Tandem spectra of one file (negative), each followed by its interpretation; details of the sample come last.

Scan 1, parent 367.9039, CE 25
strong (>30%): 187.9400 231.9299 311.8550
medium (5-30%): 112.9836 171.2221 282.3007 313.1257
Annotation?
Likely inorganic or metal-containing ion. RT = 22.7 min

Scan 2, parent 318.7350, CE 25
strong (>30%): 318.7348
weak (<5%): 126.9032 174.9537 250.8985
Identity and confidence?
Likely inorganic or metal-containing ion. RT = 22.7 min

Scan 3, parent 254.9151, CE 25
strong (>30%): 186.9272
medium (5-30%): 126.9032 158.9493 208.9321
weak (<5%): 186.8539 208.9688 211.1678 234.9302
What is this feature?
Likely inorganic or metal-containing ion. The spectrum may be mixed. RT = 22.7 min

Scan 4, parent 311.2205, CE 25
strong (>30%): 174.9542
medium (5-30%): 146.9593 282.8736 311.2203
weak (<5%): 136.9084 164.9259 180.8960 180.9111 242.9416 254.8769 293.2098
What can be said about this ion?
Tentative composition C18H31O4-. A better scan would help confirm this. Some main peaks are unassigned, so the spectrum may be mixed. The spectrum may be mixed. RT = 22.7 min

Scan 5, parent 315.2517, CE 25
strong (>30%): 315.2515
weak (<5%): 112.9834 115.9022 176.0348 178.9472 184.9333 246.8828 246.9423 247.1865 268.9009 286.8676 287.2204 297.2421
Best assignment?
Ion formula C18H35O4-; adduct and structure open. A better scan would help confirm this. RT = 22.7 min

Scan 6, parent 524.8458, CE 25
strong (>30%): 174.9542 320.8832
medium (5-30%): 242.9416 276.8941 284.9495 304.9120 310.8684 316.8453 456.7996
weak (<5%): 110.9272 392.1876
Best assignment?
Likely inorganic or metal-containing ion. RT = 22.7 min

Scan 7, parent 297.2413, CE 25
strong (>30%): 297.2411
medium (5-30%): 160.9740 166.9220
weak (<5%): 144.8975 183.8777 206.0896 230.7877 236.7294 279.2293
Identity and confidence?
Tentative composition C18H33O3-. A better scan would help confirm this. RT = 22.7 min

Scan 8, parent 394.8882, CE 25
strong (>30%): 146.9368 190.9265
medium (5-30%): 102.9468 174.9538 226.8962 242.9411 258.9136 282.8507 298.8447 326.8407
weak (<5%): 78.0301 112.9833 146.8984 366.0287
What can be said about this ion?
Likely inorganic or metal-containing ion. RT = 22.7 min

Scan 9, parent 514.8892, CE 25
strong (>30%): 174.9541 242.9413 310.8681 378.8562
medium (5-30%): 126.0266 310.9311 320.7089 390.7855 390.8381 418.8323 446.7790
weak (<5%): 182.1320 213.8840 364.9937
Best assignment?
Likely inorganic or metal-containing ion. RT = 22.7 min

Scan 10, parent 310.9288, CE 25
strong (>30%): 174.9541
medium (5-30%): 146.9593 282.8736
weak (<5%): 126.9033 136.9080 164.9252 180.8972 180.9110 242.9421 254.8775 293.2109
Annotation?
Likely inorganic or metal-containing ion. RT = 22.7 min

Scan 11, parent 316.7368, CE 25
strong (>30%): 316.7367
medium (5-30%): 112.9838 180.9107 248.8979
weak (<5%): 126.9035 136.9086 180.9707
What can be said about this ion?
Likely inorganic or metal-containing ion. RT = 22.7 min

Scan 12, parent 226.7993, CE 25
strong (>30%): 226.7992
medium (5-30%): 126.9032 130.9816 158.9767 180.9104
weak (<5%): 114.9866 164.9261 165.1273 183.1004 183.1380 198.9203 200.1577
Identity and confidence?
Likely inorganic or metal-containing ion. RT = 22.7 min

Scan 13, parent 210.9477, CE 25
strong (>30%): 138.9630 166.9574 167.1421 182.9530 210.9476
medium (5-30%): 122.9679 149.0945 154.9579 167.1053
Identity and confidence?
Likely inorganic or metal-containing ion. RT = 22.7 min

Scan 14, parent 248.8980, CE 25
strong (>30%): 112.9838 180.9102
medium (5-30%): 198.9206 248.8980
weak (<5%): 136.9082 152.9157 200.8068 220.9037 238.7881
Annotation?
Likely inorganic or metal-containing ion. The spectrum may be mixed. RT = 22.7 min

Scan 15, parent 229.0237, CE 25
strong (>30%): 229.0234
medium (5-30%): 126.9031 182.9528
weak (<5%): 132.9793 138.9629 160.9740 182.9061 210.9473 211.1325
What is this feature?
Likely inorganic or metal-containing ion. RT = 22.7 min

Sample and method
Organism: Mus musculus
Instrument: Thermo Q Exactive Plus Orbitrap
Preparation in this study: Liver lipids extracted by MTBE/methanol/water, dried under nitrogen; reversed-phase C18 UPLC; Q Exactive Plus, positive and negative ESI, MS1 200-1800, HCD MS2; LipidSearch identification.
Treatment: high-fat diet
Material: liver
Genotype: LBP overexpression knock-in (LBP KI/KI)
Method: negative mode, reversed phase C18
Time: 16 weeks
Data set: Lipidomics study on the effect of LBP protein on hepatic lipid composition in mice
